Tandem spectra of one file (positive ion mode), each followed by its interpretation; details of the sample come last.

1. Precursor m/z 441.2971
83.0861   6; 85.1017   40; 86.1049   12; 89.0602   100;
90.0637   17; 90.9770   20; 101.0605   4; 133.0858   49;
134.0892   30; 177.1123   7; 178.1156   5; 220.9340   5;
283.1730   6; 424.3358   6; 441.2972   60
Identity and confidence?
Tentatively Diisononyl phthalate, CC(C)CCCCCCOC(=O)c1ccccc1C(=O)OCCCCCCC(C)C or a related isomer (C26H42O4, [M+Na]+). (p = 0.56). tR 782 s.
Fragment ions: 83.0861: C6H11+ | 85.1017: C6H13+ | 101.0605: C5H9O2+ | 441.2972: precursor
Candidates for C26H42O4 [M+Na]+, with the chance of each: Diisononyl phthalate, CC(C)CCCCCCOC(=O)c1ccccc1C(=O)OCCCCCCC(C)C, p=12% | something else, p=88%

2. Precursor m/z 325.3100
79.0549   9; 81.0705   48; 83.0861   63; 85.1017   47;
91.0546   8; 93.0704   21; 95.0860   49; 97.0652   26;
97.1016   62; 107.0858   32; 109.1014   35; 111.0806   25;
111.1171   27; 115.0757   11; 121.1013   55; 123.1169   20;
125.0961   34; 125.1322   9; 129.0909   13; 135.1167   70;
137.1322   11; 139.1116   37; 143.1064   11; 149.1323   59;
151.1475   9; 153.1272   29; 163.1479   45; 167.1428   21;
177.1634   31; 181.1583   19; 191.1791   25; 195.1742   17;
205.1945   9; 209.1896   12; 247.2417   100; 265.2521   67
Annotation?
Composition C21H41O2+; not identified further. Likely class: Fatty Acyls. (p = 1.00). tR 783 s.
Fragment ions: 79.0549: C6H7+ | 81.0705: C6H9+ | 83.0861: C6H11+ | 85.1017: C6H13+ | 91.0546: C7H7+ | 93.0704: C7H9+ | 95.0860: C7H11+ | 97.0652: C6H9O+ | 97.1016: C7H13+ | 107.0858: C8H11+ | 109.1014: C8H13+ | 111.0806: C7H11O+ | 111.1171: C8H15+ | 115.0757: C6H11O2+ | 121.1013: C9H13+ | 123.1169: C9H15+ | 125.0961: C8H13O+ | 125.1322: C9H17+ | 129.0909: C7H13O2+ | 135.1167: C10H15+ | 137.1322: C10H17+ | 139.1116: C9H15O+ | 143.1064: C8H15O2+ | 149.1323: C11H17+ | 153.1272: C10H17O+ | 163.1479: C12H19+ | 167.1428: C11H19O+ | 195.1742: C13H23O+

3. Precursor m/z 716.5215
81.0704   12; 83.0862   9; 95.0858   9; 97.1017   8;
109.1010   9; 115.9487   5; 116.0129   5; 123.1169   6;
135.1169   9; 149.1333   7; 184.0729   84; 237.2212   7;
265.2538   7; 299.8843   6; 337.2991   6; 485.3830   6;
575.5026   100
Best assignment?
Composition C39H75NO8P+; not identified further. tR 784 s.

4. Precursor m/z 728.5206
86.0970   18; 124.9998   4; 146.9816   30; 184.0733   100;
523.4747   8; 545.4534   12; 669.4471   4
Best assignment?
Best ion formula, uncertain: C38H76NNaO8P+. Likely class: Glycerophospholipids. (p = 0.87). tR 787 s.
Fragment ions: 86.0970: C5H12N+ | 146.9816: C2H5NaO4P+ | 523.4747: C33H63O4+ | 669.4471: C35H67NaO8P+ (loss of C3H9N)

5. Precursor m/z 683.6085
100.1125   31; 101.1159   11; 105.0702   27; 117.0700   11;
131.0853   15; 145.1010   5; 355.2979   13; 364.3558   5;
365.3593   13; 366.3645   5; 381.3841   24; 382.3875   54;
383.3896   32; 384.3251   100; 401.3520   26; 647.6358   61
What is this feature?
Mass differences fit HCl to 647.6358. Small ions: 117.0700 C9H9+, 105.0702 C8H9+, 100.1125 C6H14N+. tR 789 s.

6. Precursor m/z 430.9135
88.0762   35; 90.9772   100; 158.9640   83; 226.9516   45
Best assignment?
Reads as salt cluster ion (C6H6O12Na7+). (p = 0.84). tR 790 s.

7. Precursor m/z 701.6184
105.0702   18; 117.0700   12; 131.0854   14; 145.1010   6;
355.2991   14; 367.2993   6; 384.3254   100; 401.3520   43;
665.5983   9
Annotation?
Best ion formula, uncertain: C44H81N2O4+. Likely class: Fatty Acyls. (p = 0.67). tR 790 s.
Fragment ions: 105.0702: C8H9+ | 117.0700: C9H9+ | 131.0854: C10H11+ | 145.1010: C11H13+ | 665.5983: C44H77N2O2+ (loss of 2 H2O)
Candidates for C44H80N2O4 [M+H]+, with the chance of each: CCCCCCC(O)CCCCCCCCCCC(=O)NCc1cccc(CNC(=O)CCCCCCCCCCC(O)CCCCCC)c1, p=33% | something else, p=67%

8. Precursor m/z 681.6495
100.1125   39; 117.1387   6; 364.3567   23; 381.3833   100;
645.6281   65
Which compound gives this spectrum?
Small ions: 117.1387 C6H17N2+, 100.1125 C6H14N+. tR 790 s.

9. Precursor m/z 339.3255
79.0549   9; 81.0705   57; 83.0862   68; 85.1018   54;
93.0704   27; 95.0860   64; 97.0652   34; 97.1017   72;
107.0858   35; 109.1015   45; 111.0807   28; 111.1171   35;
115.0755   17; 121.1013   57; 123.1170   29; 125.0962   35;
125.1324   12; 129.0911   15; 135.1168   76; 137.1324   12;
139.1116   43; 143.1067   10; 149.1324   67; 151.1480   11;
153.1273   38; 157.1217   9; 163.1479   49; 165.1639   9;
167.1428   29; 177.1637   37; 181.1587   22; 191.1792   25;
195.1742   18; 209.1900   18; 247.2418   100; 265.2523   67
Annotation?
Composition C22H43O2+; not identified further. (p = 1.00). tR 790 s.
Fragment ions: 79.0549: C6H7+ | 81.0705: C6H9+ | 83.0862: C6H11+ | 85.1018: C6H13+ | 93.0704: C7H9+ | 95.0860: C7H11+ | 97.0652: C6H9O+ | 97.1017: C7H13+ | 107.0858: C8H11+ | 109.1015: C8H13+ | 111.0807: C7H11O+ | 111.1171: C8H15+ | 115.0755: C6H11O2+ | 121.1013: C9H13+ | 123.1170: C9H15+ | 125.0962: C8H13O+ | 125.1324: C9H17+ | 129.0911: C7H13O2+ | 135.1168: C10H15+ | 137.1324: C10H17+ | 139.1116: C9H15O+ | 143.1067: C8H15O2+ | 149.1324: C11H17+ | 151.1480: C11H19+ | 153.1273: C10H17O+ | 163.1479: C12H19+ | 165.1639: C12H21+ | 167.1428: C11H19O+ | 177.1637: C13H21+ | 181.1587: C12H21O+ | 195.1742: C13H23O+ | 209.1900: C14H25O+

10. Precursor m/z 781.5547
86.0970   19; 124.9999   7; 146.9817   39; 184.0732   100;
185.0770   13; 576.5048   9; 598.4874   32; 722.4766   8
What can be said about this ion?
Best ion formula, uncertain: C42H80NNaO8P+. What was isolated is the M+1 isotope of that ion. (p = 0.63). tR 796 s.

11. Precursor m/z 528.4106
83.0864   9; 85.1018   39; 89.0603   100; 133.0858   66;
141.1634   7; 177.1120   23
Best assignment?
Tentatively CCCCCCCCCCOCCOCCOCCOCCOCCOCCOCCOCCO or a related isomer (C26H54O9, [M+NH4]+). Likely class: Organooxygen compounds. (p = 0.52). tR 798 s.
Fragment ions: 83.0864: C6H11+ | 85.1018: C6H13+ | 89.0603: C4H9O2+ | 133.0858: C6H13O3+ | 141.1634: C10H21+ | 177.1120: C8H17O4+
Candidates for C26H54O9 [M+NH4]+, with the chance of each: CCCCCCCCCCOCCOCCOCCOCCOCCOCCOCCOCCO, p=47% | CC(C)CCCCCCCOCCOCCOCCOCCOCCOCCOCCOCCO, p=8% | CCCCCC(CCC)COCCOCCOCCOCCOCCOCCOCCOCCO, p=4% | something else, p=41%

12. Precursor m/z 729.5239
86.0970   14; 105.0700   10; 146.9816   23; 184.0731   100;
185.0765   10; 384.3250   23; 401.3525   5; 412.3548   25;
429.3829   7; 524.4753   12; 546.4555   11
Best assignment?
Best ion formula, uncertain: C38H76NNaO8P+. What was isolated is the M+1 isotope of that ion. (p = 0.67). tR 800 s.

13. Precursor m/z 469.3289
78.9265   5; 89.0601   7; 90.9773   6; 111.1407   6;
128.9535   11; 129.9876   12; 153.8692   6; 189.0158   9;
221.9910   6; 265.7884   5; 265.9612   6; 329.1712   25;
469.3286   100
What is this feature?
Best ion formula, uncertain: C28H46NaO4+. A better scan would help confirm this. tR 800 s.

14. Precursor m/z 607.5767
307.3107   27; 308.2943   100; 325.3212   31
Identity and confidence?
Best ion formula, uncertain: C38H75N2O3+. Another ion of the same compound would help confirm this. tR 801 s.

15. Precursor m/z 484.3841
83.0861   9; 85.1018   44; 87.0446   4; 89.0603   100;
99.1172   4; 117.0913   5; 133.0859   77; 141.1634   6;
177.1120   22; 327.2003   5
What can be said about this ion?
Tentatively CCCCCCCCCCOCCOCCOCCOCCOCCOCCOCCO or a related isomer (C24H50O8, [M+NH4]+). Likely class: Organooxygen compounds. (p = 0.54). tR 802 s.
Fragment ions: 83.0861: C6H11+ | 85.1018: C6H13+ | 87.0446: C4H7O2+ | 89.0603: C4H9O2+ | 99.1172: C7H15+ | 117.0913: C6H13O2+ | 133.0859: C6H13O3+ | 141.1634: C10H21+ | 177.1120: C8H17O4+
Candidates for C24H50O8 [M+NH4]+, with the chance of each: CCCCCCCCCCOCCOCCOCCOCCOCCOCCOCCO, p=54% | something else, p=46%

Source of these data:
Organism: Homo sapiens
Instrument: Exactive (Thermo Scientific)
Sample: extract: chloroform/methanol; treatment: untreated control; strain: HepG2; material: hepatoma cells
Study: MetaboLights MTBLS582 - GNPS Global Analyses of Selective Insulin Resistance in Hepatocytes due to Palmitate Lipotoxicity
